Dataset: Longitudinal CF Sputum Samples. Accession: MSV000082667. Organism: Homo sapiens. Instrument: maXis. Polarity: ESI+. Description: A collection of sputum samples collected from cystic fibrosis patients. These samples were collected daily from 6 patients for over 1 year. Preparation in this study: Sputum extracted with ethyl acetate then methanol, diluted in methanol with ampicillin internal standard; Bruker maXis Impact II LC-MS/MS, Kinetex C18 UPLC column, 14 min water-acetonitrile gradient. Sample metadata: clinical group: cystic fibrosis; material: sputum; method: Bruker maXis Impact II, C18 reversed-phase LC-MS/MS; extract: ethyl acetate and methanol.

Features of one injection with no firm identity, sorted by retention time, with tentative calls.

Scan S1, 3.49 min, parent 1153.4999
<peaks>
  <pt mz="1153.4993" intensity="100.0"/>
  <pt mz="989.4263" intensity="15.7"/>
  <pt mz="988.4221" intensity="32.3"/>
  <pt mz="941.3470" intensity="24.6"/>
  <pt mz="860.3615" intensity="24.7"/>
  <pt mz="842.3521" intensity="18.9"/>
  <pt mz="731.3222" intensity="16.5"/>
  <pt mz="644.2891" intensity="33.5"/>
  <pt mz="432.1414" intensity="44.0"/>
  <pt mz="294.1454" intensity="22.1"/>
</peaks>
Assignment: Unassigned.

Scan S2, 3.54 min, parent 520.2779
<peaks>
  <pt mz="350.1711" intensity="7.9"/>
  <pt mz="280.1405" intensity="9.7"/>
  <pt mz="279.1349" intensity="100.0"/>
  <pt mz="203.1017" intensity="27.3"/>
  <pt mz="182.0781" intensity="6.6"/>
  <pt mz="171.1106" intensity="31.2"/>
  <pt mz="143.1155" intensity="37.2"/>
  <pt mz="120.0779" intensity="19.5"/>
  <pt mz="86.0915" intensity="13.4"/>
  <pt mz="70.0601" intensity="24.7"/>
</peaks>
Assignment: C25H38N5O7+; most likely C25H37N5O7 as [M+H]+. No structure assigned.
Peaks:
  182.0781 = C4H12N3O5+
  203.1017 = C8H15N2O4+
  279.1349 = C14H19N2O4+
  350.1711 = C17H24N3O5+

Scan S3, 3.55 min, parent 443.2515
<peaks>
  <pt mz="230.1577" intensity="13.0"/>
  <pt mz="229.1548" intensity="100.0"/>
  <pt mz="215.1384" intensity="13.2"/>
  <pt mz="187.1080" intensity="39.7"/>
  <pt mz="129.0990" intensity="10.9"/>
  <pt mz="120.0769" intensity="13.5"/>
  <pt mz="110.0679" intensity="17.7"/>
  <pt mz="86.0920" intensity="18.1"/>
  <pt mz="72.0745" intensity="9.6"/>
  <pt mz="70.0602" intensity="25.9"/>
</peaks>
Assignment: Best ion formula, uncertain: C20H35N4O7+. This spectrum alone may not be enough to confirm it.
Peaks:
  187.1080 = C8H15N2O3+
  215.1384 = C10H19N2O3+
  229.1548 = C11H21N2O3+

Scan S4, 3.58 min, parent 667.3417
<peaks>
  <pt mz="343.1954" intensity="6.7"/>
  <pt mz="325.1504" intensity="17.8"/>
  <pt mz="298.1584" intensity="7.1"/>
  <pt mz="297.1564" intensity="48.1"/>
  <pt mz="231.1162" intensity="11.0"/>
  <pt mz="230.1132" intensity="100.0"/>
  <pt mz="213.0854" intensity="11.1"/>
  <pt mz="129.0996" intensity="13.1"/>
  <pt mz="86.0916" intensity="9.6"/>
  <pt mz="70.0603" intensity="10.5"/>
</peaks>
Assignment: Best ion formula, uncertain: C29H47N8O10+.

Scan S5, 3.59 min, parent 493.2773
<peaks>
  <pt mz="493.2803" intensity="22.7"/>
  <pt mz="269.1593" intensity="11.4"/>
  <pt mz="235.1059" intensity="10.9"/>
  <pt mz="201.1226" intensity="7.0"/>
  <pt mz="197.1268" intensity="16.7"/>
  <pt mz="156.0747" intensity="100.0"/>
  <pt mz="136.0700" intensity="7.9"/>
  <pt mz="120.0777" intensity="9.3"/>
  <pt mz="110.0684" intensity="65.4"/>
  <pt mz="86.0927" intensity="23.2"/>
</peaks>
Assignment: Best ion formula, uncertain: C23H37N6O6+.
Peaks:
  197.1268 = C8H15N5O+•
  201.1226 = C9H17N2O3+
  269.1593 = C12H21N4O3+
  493.2803 = precursor

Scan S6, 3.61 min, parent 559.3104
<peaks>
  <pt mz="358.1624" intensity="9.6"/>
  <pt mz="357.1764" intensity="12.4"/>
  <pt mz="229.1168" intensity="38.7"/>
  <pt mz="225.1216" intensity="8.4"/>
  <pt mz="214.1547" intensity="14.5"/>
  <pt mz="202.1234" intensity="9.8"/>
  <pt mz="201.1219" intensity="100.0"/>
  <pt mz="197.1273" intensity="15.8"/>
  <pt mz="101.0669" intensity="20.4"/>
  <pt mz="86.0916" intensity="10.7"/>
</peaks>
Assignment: C24H43N6O9+; most likely C24H42N6O9 as [M+H]+. No structure assigned.
Peaks:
  214.1547 = C10H20N3O2+
  357.1764 = C15H25N4O6+
  358.1624 = C15H24N3O7+

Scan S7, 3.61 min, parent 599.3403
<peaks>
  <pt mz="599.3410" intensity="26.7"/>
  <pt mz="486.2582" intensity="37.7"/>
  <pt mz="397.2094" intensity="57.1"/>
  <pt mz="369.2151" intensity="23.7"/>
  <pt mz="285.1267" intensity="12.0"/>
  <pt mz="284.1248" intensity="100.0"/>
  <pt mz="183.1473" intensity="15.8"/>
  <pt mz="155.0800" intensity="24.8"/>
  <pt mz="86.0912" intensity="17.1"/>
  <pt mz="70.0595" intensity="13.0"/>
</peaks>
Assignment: C27H47N6O9+; most likely C27H46N6O9 as [M+H]+. No structure assigned.
Peaks:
  155.0800 = C5H9N5O+•
  284.1248 = C12H18N3O5+
  397.2094 = C18H29N4O6+
  599.3410 = precursor

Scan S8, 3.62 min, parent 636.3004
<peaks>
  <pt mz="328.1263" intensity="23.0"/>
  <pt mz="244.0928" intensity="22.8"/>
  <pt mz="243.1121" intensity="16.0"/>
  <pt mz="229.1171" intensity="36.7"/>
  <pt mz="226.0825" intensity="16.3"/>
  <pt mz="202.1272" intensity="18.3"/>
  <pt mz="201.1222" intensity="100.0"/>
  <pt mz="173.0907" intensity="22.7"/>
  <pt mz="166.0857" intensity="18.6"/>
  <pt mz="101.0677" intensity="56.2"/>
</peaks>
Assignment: C28H42N7O10+; most likely C28H41N7O10 as [M+H]+. No structure assigned.
Peaks:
  166.0857 = C9H12NO2+
  243.1121 = C14H15N2O2+

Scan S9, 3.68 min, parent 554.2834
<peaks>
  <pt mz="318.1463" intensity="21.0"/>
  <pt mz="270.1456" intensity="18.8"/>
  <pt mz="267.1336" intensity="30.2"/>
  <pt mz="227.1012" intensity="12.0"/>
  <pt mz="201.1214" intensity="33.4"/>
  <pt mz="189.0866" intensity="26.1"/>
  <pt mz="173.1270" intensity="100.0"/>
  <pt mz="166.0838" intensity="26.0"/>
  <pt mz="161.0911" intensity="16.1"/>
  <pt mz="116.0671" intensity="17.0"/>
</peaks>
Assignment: C25H40N5O9+; most likely C25H39N5O9 as [M+H]+. No structure assigned.
Peaks:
  189.0866 = C7H13N2O4+
  267.1336 = C13H19N2O4+
  270.1456 = C12H20N3O4+
  318.1463 = C16H20N3O4+
Structure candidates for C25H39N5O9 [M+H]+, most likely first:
  CC(C)CC(NC(=O)C(N)CO)C(=O)NC(CO)C(=O)NC(C(=O)NC(Cc1ccccc1)C(=O)O)C(C)O (in silico) (0.07)
  CCC(C)C(NC(=O)C(N)CO)C(=O)NC(CO)C(=O)NC(C(=O)NC(Cc1ccccc1)C(=O)O)C(C)O (in silico) (0.04)
  none of these (0.89)

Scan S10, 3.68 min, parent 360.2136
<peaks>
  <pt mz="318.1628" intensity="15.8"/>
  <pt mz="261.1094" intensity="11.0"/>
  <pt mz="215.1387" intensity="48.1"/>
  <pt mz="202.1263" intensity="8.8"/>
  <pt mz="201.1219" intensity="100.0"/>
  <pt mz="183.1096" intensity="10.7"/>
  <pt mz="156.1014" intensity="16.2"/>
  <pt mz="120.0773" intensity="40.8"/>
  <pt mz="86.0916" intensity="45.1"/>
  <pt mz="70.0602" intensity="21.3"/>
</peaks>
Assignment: Composition C16H30N3O6+; not identified further. A better scan would help confirm this.

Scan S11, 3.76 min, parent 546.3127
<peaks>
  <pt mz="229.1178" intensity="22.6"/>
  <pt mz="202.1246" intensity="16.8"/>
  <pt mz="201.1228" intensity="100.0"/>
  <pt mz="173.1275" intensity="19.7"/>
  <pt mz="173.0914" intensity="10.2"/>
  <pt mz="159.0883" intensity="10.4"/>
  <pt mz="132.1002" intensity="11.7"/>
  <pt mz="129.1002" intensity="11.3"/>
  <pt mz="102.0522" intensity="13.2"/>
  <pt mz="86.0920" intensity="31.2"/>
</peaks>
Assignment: Best ion formula, uncertain: C24H44N5O9+. This spectrum alone may not be enough to confirm it.
Peaks:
  159.0883 = C5H11N4O2+
  173.0914 = C7H13N2O3+
  201.1228 = C9H17N2O3+
  229.1178 = C10H17N2O4+

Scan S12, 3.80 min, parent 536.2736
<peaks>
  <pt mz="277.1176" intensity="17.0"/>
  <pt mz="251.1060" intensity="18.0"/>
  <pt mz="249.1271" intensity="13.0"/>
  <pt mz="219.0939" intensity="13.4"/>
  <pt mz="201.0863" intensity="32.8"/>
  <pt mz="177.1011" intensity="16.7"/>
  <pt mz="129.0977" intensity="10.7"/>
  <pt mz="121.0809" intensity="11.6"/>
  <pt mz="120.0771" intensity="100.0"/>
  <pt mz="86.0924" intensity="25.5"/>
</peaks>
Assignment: Best ion formula, uncertain: C25H38N5O8+.
Peaks:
  201.0863 = C8H13N2O4+
  249.1271 = C18H17O+
  251.1060 = C17H15O2+
  277.1176 = C14H17N2O4+

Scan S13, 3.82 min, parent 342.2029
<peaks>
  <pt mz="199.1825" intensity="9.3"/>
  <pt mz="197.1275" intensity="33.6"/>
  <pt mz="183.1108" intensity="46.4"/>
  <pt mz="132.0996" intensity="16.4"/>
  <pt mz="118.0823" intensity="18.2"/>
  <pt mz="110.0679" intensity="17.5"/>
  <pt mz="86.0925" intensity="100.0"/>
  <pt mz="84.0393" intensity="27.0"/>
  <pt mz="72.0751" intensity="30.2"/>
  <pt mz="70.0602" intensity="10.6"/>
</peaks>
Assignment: Best ion formula, uncertain: C16H28N3O5+. Another ion of the same compound would help confirm this. Some main peaks are unassigned, so the spectrum may be mixed.

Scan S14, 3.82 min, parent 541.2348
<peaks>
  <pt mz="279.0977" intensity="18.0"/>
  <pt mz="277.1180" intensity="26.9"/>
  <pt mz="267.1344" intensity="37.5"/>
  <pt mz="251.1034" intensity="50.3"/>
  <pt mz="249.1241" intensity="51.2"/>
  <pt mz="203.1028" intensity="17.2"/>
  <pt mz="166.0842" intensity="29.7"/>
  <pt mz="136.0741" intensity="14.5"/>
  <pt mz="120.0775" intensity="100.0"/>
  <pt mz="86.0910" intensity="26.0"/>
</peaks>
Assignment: C24H37N4O8S+; most likely C24H36N4O8S as [M+H]+. No structure assigned. Class: Polypeptides. A better scan would help confirm this.
Peaks:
  203.1028 = C8H15N2O4+
  249.1241 = C13H17N2O3+
  251.1034 = C12H15N2O4+
  267.1344 = C13H19N2O4+
  277.1180 = C14H17N2O4+
  279.0977 = C13H15N2O5+
Structure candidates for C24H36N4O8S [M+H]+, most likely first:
  CSCCC(NC(=O)C(CC(C)C)NC(=O)C(Cc1ccc(O)cc1)NC(=O)C(N)CC(=O)O)C(=O)O (in silico) (0.07)
  CCC(C)C(NC(=O)C(Cc1ccc(O)cc1)NC(=O)C(N)CC(=O)O)C(=O)NC(CCSC)C(=O)O (in silico) (0.06)
  none of these (0.87)

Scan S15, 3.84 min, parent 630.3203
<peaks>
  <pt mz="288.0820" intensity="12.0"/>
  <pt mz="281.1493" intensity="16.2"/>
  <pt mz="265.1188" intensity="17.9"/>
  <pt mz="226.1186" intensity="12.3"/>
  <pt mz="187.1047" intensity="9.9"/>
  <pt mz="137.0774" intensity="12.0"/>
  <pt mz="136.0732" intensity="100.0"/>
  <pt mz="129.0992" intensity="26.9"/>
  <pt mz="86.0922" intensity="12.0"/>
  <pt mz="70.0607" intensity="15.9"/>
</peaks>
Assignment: Best ion formula, uncertain: C31H44N5O9+. A better scan would help confirm this.
Peaks:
  226.1186 = C10H16N3O3+
  265.1188 = C13H17N2O4+
  281.1493 = C14H21N2O4+
